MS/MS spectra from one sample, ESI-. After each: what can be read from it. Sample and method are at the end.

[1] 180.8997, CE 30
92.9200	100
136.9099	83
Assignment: Likely inorganic or metal-containing ion. This scan alone may not settle the call. Confidence 0.78. RT 24 s.

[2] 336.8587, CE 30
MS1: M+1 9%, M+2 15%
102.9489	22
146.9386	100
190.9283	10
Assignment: Likely inorganic or metal-containing ion. Confidence 0.80. RT 24 s.

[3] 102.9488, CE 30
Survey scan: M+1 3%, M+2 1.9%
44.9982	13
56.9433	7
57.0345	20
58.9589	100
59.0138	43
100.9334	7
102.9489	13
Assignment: Mass differences fit CO2 to 58.9589. No confident formula. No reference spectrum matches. RT 24 s.

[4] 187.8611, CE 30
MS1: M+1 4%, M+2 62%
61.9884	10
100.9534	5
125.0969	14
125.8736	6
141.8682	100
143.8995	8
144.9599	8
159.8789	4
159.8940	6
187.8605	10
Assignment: Likely inorganic or metal-containing ion. Confidence 0.80. RT 24 s.

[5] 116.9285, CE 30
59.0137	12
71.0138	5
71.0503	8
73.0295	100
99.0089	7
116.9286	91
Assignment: No confident formula. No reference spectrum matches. The spectrum may be mixed. RT 24 s.

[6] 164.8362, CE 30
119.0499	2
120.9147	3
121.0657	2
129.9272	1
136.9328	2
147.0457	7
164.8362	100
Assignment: No confident formula. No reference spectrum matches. RT 25 s.

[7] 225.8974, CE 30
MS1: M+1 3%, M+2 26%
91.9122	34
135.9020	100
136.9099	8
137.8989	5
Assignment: Likely inorganic or metal-containing ion. Confidence 0.80. RT 25 s.

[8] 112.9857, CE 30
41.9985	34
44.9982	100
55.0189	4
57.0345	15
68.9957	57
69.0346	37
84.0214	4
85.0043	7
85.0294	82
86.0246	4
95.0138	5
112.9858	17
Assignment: The ion is C2F3O2-. Much of the strong signal is not assigned to this ion. The spectrum may be mixed. RT 25 s.

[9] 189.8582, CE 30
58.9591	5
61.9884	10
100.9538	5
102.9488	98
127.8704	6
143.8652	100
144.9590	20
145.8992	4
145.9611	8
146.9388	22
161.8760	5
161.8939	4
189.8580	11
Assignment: Likely inorganic or metal-containing ion. Confidence 0.80. RT 25 s.

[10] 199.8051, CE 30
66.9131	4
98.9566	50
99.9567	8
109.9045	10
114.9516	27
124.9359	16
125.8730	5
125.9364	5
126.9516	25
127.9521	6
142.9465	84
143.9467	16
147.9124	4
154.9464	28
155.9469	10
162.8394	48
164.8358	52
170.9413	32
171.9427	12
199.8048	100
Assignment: Likely inorganic or metal-containing ion. Confidence 0.80. The spectrum may be mixed. RT 25 s.

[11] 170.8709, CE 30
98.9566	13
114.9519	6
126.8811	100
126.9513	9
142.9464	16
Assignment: Likely inorganic or metal-containing ion. Confidence 0.80. RT 25 s.

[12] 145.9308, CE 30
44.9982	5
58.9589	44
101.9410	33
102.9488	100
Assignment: Likely inorganic or metal-containing ion. Confidence 0.80. RT 25 s.

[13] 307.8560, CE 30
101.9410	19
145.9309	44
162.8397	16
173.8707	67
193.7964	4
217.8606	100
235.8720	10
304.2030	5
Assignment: Likely inorganic or metal-containing ion. Confidence 0.80. RT 25 s.

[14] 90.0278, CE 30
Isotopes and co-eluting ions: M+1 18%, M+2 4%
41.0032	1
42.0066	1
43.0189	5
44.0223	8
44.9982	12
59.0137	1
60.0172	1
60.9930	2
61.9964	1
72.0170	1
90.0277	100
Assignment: The ion is C3H5O3-. What was isolated is the M+1 isotope of that ion. Confidence 0.98. RT 26 s.

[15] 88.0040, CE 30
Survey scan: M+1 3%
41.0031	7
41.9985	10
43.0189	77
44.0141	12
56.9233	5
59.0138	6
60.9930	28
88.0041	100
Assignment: Mass differences fit HCN to 60.9930, CO2 to 44.0141, CH2O2 to 41.9985. Small ions: 41.0031 C2HO-. No confident formula. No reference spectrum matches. RT 26 s.

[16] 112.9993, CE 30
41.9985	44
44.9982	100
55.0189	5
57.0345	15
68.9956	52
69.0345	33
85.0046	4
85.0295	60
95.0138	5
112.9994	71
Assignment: C3HN2O3-; most likely C3H2N2O3 as [M-H]-. No structure assigned. The spectrum may be mixed. RT 26 s.

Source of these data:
Organism: Lacticaseibacillus casei
MS platform: Thermo Orbitrap Exploris 120
Method: negative ion mode, reversed phase
Dose: 1.5 mM
Material: bacterial cells
Genotype: evolved strain
Time: 2 hours
Treatment: hydrogen peroxide oxidative stress
Medium: MRS
Title: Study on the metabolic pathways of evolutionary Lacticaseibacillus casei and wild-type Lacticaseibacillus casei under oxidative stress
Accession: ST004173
